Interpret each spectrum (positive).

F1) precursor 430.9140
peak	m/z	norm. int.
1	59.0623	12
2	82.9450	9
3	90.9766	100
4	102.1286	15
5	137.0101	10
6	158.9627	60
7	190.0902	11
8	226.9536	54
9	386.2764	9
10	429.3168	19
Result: Reads as inorganic or metal-containing ion. RT 20.5 min.

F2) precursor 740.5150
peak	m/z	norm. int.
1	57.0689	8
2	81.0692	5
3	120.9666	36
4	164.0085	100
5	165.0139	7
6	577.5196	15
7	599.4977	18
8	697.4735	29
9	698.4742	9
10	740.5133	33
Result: Ion formula probably C39H76NNaO8P+. Another ion of the same compound would help confirm this. RT 20.5 min.
Annotated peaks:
- 81.0692 C6H9+
- 164.0085 C2H8NNaO4P+

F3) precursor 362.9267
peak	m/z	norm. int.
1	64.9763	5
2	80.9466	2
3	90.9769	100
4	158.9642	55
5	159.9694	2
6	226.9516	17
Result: Likely salt cluster ion: C5H5O10Na6+. RT 20.5 min.

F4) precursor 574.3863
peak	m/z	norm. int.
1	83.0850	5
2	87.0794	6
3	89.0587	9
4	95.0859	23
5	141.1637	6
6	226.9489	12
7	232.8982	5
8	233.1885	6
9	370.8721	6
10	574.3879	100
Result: Small ions: 141.1637 C10H21+, 95.0859 C7H11+, 83.0850 C6H11+. RT 20.5 min.

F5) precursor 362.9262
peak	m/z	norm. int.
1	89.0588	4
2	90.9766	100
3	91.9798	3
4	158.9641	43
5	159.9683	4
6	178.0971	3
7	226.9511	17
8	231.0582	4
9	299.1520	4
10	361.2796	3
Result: Likely salt cluster ion: C5H5O10Na6+. RT 20.5 min.

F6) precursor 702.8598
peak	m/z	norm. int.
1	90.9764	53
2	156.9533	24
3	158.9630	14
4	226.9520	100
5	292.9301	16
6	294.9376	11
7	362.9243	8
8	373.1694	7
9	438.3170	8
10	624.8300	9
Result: Likely salt cluster ion: C7H14O21P2Na9+. A better scan would help confirm this. RT 20.4 min.

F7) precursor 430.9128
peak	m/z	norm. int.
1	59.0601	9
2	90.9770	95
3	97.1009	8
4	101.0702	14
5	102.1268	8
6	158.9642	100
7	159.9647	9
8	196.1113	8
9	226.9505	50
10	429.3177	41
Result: Reads as inorganic or metal-containing ion. RT 20.4 min.

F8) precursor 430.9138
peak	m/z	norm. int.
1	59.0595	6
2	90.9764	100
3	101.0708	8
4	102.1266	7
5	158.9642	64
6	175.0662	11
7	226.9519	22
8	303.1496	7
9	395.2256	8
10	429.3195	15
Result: Likely salt cluster ion: C6H6O12Na7+. RT 20.4 min.

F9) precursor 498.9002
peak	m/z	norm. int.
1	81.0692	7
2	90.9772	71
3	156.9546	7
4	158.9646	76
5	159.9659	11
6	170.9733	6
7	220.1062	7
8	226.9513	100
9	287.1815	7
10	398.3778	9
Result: Likely salt cluster ion: C7H3O10F6Na6+. RT 20.4 min.

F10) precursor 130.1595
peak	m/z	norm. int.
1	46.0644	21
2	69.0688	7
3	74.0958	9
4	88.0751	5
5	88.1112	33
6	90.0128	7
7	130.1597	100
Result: Ion formula probably C8H20N+. Likely class: Organonitrogen compounds. A better scan would help confirm this. RT 20.4 min.
Annotated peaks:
- 46.0644 C2H8N+ loss of C6H12
- 74.0958 C4H12N+ loss of C4H8
- 88.1112 C5H14N+ loss of C3H6
- 130.1597 C8H20N+ precursor

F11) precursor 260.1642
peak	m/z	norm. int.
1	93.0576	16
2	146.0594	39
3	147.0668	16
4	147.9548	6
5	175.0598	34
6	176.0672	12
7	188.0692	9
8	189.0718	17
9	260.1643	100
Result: Tentatively 2-heptyl-3-hydroxy-4(1H)-Quinolone, CCCCCCCc1nc2ccccc2c(O)c1O (C16H21NO2, [M+H]+). RT 20.4 min.

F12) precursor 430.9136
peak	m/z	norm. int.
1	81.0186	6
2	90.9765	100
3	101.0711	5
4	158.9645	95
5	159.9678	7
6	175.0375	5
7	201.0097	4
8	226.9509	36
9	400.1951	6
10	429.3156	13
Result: Likely salt cluster ion: C6H6O12Na7+. RT 20.5 min.

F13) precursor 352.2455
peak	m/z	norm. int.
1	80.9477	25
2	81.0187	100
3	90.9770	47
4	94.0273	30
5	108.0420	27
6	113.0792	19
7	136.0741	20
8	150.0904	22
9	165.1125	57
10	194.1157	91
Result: Ion C18H35NNaO4+, likely [M+Na]+ of C18H35NO4; structure open. A better scan would help confirm this. RT 20.5 min.
Annotated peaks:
- 81.0187 CH5O4+
- 94.0273 C3H5NNaO+
- 108.0420 C4H7NNaO+
- 136.0741 C6H11NNaO+
- 150.0904 C9H12NO+
- 165.1125 C7H17O4+
- 194.1157 C9H17NNaO2+
Candidates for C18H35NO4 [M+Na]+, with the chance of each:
- CCCCCCCCC1OOC(CCCCCCCC(N)=O)O1 (in silico) (0.11)
- something else (0.89)

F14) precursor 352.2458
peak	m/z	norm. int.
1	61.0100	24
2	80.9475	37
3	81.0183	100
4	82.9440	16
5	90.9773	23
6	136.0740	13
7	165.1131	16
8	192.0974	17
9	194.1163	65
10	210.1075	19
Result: Ion formula probably C18H35NNaO4+. RT 20.5 min.

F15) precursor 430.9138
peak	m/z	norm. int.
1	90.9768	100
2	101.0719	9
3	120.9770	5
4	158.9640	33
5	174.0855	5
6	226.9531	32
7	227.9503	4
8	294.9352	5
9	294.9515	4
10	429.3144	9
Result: Likely salt cluster ion: C6H6O12Na7+. RT 20.4 min.

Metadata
Source: Pseudomonas aeruginosa
MS platform: timsTOF Pro
Study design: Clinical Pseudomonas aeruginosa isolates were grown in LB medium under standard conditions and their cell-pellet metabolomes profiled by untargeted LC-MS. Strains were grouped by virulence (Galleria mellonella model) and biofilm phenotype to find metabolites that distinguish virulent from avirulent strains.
This injection: method: reversed-phase C18 LC-MS, ESI positive, timsTOF Pro; strain: isolate ESP088; medium: LB medium; extract: methanol; time: grown to OD600 about 2; material: bacterial cell pellet
Data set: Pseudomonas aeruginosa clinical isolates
Keywords: Pseudomonas aeruginosa
Repository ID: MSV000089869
